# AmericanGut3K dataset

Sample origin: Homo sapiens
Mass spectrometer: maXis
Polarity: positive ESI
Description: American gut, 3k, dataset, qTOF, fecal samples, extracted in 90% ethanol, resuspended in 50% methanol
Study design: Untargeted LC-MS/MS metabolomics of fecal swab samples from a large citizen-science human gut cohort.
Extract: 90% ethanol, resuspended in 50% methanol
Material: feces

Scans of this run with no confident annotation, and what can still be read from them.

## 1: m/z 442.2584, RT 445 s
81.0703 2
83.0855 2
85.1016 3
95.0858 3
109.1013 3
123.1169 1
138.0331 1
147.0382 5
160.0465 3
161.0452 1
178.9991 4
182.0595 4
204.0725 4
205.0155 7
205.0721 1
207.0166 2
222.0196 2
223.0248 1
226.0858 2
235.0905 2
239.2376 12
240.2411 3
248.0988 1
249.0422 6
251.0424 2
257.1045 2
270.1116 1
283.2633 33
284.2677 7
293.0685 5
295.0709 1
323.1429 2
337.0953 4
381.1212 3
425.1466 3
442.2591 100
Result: No annotation.

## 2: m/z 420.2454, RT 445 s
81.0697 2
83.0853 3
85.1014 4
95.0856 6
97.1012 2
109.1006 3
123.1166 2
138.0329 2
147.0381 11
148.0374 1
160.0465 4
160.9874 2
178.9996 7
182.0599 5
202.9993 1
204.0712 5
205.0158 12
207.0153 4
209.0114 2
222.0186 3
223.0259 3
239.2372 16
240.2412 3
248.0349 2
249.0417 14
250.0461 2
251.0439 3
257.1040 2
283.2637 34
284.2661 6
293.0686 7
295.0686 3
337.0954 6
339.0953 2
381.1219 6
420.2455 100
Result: No annotation.

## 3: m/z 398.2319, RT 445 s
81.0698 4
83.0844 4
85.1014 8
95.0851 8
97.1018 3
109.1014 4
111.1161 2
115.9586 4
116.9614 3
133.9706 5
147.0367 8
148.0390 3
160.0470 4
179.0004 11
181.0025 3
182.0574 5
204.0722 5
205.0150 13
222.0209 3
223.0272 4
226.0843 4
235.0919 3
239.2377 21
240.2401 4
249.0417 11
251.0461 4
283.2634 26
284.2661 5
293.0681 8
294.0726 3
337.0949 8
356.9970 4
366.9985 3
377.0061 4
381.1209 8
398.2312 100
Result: Unknown.

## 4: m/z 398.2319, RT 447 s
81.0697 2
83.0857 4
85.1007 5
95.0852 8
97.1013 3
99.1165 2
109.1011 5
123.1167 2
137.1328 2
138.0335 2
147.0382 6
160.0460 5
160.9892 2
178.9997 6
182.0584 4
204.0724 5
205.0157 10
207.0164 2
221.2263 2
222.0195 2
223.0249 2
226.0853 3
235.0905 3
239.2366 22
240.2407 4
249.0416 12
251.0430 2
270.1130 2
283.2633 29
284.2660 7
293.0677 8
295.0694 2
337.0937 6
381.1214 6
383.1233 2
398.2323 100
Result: Unassigned.

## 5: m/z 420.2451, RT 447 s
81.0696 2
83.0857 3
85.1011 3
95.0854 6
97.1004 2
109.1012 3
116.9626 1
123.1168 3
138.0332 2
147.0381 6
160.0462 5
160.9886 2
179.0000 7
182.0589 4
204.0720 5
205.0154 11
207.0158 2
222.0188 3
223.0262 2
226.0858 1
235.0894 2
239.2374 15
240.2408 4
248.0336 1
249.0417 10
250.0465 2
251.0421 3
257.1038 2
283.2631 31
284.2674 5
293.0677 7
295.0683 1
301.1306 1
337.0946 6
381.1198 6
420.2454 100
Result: No confident match or formula.

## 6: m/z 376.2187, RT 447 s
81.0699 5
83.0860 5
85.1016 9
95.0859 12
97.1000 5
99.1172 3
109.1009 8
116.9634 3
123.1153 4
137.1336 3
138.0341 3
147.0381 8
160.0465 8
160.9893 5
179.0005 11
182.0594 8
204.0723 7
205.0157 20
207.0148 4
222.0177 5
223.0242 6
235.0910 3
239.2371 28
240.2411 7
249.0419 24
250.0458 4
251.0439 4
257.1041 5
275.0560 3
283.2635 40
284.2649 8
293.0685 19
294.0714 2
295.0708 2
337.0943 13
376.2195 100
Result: No annotation.

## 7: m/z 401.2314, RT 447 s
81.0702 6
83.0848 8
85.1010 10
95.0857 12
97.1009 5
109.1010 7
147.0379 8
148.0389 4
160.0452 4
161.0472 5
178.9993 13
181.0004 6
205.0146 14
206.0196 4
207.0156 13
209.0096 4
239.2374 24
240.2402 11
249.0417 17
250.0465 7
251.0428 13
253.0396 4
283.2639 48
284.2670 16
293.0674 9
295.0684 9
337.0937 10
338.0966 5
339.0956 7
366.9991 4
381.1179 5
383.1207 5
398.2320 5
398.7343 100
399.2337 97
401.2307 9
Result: Not annotated.

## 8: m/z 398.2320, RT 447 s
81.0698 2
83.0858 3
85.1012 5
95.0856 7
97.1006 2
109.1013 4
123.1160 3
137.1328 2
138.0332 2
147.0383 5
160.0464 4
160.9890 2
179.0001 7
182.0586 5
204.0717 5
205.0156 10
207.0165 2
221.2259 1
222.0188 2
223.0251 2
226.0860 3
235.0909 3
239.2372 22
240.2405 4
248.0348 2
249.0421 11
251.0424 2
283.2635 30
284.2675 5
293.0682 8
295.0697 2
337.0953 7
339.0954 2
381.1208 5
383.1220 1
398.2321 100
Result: Not annotated.

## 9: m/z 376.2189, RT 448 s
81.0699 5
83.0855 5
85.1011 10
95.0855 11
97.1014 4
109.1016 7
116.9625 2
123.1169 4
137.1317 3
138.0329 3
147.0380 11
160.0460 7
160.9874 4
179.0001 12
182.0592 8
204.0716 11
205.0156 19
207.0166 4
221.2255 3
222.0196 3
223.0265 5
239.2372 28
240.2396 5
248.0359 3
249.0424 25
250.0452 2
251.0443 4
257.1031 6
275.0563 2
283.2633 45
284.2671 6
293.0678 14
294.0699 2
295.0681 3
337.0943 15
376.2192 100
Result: No annotation.

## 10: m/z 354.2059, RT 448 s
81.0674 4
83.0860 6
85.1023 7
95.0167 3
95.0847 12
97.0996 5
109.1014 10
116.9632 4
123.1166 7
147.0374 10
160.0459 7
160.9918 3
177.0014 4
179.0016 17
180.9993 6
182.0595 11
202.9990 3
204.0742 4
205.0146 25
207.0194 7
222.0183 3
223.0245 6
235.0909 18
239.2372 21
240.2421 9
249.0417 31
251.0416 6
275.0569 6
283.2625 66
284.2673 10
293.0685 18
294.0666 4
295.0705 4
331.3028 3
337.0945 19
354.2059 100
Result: No confident match or formula.

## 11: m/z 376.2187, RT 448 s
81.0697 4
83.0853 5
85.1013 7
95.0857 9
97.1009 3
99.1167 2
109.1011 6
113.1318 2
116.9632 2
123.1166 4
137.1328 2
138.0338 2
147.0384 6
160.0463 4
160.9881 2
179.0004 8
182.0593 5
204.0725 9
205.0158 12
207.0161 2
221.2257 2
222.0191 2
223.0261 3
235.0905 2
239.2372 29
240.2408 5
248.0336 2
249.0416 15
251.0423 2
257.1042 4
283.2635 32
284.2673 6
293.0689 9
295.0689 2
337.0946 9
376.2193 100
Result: No annotation.

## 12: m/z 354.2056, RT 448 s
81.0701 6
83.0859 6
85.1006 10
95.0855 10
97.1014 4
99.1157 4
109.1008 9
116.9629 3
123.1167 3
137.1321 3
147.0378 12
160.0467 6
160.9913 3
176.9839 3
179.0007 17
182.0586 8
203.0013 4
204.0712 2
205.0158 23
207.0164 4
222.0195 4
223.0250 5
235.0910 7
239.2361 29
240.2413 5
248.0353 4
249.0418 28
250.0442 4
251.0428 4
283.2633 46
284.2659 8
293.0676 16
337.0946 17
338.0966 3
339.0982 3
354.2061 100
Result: Unknown.

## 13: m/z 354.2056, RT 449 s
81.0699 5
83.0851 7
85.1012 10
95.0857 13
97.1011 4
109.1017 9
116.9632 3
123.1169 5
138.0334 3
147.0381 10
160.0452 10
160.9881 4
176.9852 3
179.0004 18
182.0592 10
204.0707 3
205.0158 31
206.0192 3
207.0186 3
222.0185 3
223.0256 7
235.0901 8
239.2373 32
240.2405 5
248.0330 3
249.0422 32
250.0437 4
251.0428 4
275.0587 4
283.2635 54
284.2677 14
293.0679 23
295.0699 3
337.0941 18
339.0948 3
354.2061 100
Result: No annotation.

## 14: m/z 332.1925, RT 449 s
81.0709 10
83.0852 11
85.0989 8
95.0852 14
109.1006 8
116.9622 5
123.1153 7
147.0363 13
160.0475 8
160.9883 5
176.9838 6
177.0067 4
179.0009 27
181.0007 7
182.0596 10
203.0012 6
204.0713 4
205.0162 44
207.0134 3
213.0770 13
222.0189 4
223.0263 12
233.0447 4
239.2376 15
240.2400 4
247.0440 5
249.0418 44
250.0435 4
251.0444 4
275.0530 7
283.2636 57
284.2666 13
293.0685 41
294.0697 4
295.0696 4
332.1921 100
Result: Not annotated.

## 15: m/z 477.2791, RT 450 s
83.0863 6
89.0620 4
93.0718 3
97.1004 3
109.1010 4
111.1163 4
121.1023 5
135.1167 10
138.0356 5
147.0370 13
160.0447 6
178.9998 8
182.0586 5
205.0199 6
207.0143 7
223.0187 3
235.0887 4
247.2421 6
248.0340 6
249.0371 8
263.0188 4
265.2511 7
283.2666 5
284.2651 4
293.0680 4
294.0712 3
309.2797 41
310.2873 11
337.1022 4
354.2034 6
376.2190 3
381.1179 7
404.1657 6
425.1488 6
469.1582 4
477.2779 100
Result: No annotation.
